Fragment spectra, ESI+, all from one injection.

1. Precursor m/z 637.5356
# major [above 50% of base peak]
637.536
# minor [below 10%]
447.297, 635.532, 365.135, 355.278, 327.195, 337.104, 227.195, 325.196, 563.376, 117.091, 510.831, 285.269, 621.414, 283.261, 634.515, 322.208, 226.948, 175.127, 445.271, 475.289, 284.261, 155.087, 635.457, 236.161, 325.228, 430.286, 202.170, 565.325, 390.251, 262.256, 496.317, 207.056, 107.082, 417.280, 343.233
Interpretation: Tentative composition C39H73O6+. This scan alone may not settle the call. Retention time: 705 s.

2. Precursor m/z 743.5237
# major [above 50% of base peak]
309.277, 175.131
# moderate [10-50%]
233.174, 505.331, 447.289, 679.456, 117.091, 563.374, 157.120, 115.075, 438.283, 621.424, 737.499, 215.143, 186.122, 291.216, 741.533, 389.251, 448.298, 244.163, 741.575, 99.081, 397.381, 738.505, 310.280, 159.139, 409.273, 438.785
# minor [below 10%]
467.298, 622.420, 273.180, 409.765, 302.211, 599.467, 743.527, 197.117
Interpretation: Small ions: 117.091 C6H13O2+, 115.075 C6H11O2+, 99.081 C6H11O+. No formula scored well. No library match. Retention time: 689 s.

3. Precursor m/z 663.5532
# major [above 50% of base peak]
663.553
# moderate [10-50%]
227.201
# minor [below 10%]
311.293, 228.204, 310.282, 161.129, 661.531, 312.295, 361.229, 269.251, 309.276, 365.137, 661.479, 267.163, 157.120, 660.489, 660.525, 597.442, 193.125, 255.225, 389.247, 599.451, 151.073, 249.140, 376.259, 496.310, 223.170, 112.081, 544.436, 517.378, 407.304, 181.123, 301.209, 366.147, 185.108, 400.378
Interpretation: Tentative composition C41H75O6+. Retention time: 701 s.

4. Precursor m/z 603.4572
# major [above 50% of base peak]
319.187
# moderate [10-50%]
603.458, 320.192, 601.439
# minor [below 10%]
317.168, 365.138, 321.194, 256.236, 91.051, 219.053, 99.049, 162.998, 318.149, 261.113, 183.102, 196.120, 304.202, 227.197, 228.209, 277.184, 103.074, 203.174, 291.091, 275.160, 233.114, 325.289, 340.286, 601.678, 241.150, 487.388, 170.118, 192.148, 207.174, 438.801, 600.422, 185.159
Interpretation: Tentative composition C35H64NaO6+. Confidence 0.56. Retention time: 694 s.
Peak formulas, by exact mass: m/z 319.187 C17H28NaO4+; m/z 603.458 C35H64NaO6+ (precursor)
Candidates for C35H64O6 [M+Na]+, with the chance of each: Longifolicin, CCCCCCCCCCCCCCC(O)C1CCC(C(O)CCC(O)CCCCCCCC2=CC(C)OC2=O)O1: 4%; Murisolin, CCCCCCCCCCCCC(O)C1CCC(C(O)CCCCCCCCCCC(O)CC2=CC(C)OC2=O)O1: 4%; Corossoline, CCCCCCCCCCCCC(O)C1CCC(C(O)CCCCC(O)CCCCCCCC2=CC(C)OC2=O)O1: 3%; not listed: 89%

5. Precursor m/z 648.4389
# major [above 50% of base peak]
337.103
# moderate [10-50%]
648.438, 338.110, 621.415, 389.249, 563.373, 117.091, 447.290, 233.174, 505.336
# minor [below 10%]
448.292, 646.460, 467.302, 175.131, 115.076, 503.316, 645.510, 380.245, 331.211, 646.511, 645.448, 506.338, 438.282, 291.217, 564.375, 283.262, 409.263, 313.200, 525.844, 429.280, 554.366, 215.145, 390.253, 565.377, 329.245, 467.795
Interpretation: Small ions: 117.091 C6H13O2+, 115.076 C6H11O2+. No formula scored well. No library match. Retention time: 704 s.

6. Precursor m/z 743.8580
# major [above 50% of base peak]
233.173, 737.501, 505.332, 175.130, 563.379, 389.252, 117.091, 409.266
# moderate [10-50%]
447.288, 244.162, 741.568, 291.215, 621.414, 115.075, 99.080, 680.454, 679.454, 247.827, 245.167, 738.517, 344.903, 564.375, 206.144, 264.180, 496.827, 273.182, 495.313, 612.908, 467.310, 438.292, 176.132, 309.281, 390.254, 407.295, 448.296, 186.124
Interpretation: Small ions: 117.091 C6H13O2+, 115.075 C6H11O2+. No formula scored well. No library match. Retention time: 711 s.

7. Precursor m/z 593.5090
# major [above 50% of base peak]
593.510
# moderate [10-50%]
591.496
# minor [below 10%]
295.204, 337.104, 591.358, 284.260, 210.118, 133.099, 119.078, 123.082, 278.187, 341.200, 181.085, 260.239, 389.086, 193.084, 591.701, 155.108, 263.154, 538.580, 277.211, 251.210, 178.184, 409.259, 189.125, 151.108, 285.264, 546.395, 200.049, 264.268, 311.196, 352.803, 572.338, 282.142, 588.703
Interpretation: Tentative composition C35H70NaO5+. Another ion of the same compound would help confirm this. Retention time: 698 s.

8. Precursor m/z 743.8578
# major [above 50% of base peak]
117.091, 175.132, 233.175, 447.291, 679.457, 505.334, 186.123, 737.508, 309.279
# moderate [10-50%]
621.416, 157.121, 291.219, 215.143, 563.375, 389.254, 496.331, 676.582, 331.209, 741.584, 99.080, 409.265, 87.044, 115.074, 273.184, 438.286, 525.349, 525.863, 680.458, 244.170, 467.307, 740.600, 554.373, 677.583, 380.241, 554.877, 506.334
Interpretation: Small ions: 117.091 C6H13O2+, 99.080 C6H11O+, 87.044 C4H7O2+. No formula scored well. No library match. Retention time: 698 s.

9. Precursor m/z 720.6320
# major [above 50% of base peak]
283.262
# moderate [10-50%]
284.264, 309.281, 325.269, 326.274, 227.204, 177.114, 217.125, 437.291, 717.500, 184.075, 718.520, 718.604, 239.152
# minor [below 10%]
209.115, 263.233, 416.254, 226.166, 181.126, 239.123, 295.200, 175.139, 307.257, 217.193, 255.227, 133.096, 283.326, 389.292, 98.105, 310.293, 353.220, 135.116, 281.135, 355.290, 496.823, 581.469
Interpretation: Tentative composition C41H86NO8+. This scan alone may not settle the call. Retention time: 694 s.

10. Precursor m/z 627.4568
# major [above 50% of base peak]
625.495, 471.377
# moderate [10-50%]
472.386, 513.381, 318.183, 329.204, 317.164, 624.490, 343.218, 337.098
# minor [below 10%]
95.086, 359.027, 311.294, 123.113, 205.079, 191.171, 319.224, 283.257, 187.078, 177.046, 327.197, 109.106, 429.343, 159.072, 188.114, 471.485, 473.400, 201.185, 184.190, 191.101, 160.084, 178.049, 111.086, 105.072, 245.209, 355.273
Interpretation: Small ions: 95.086 C7H11+. No formula scored well. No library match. Retention time: 711 s.

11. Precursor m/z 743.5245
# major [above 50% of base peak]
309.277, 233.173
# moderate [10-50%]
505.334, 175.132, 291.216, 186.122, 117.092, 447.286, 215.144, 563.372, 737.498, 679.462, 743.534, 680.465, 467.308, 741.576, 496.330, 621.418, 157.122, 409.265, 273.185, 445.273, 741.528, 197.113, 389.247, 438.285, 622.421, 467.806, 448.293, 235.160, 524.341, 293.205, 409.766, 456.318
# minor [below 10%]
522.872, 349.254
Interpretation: Small ions: 157.122 C9H17O2+. No formula scored well. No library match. Retention time: 688 s.

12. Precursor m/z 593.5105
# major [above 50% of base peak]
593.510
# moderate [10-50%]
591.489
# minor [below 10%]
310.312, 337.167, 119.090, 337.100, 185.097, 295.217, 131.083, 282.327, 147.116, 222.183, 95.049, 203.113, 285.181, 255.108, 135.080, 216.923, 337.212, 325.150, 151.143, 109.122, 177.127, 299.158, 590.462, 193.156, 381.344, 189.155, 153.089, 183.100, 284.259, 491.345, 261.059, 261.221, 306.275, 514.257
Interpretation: Tentative composition C35H70NaO5+. Another ion of the same compound would help confirm this. Retention time: 699 s.

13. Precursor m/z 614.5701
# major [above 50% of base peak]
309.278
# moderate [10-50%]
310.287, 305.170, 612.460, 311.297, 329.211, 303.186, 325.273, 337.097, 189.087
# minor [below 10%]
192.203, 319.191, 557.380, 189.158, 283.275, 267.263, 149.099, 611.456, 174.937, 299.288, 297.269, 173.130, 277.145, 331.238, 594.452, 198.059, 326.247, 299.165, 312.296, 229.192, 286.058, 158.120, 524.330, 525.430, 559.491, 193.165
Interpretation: Tentative composition C37H76NO5+. Retention time: 701 s.
Peak formulas, by exact mass: m/z 309.278 C20H37O2+; m/z 325.273 C20H37O3+

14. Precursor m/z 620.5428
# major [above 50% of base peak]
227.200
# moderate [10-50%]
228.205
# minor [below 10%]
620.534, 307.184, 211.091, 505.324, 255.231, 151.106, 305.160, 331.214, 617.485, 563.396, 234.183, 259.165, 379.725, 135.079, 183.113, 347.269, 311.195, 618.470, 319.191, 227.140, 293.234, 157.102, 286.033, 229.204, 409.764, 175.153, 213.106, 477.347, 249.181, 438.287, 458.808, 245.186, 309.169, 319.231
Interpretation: [M+NH4]+ of C35H70O7; a weak lead is CCCCCCCCCCCCCOCCOCCOCCOCCOCCOC(=O)CCCCCCCCCCC or something close to it. Confidence 0.56. Retention time: 687 s.
Peak formulas, by exact mass: m/z 227.200 C14H27O2+
Candidates for C35H70O7 [M+NH4]+, with the chance of each: CCCCCCCCCCCCCOCCOCCOCCOCCOCCOC(=O)CCCCCCCCCCC: 56%; not listed: 44%

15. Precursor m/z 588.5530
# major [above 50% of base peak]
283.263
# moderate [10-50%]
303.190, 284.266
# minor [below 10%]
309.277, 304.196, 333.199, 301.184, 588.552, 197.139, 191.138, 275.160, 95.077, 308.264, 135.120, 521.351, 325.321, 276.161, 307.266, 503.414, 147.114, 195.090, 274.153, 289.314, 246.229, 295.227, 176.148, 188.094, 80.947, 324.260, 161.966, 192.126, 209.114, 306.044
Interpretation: Likely formula C35H70O5 ([M+NH4]+, ion C35H74NO5+). This scan alone may not settle the call. Confidence 0.83. Retention time: 691 s.
Peak formulas, by exact mass: m/z 283.263 C18H35O2+; m/z 295.227 C18H31O3+; m/z 309.277 C20H37O2+; m/z 588.552 C35H74NO5+ (precursor)
Candidates for C35H70O5 [M+NH4]+, with the chance of each: 2-[2-(2-tridecoxyethoxy)ethoxy]ethyl hexadecanoate, CCCCCCCCCCCCCCCC(=O)OCCOCCOCCOCCCCCCCCCCCCC: 42%; not listed: 58%

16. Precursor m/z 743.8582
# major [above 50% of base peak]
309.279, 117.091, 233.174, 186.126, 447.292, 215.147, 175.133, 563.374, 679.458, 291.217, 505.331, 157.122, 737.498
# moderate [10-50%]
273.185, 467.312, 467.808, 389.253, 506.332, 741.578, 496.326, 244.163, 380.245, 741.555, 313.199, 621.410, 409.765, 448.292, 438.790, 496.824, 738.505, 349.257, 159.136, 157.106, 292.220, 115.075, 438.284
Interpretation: Small ions: 157.122 C9H17O2+, 117.091 C6H13O2+. No formula scored well. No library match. Retention time: 695 s.

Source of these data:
Source: Homo sapiens
Acquired on: maXis
Study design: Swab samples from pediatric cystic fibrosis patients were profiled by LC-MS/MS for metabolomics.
Clinical group: pediatric cystic fibrosis
Method: maXis LC-MS/MS
Title: Pediatric CF samples
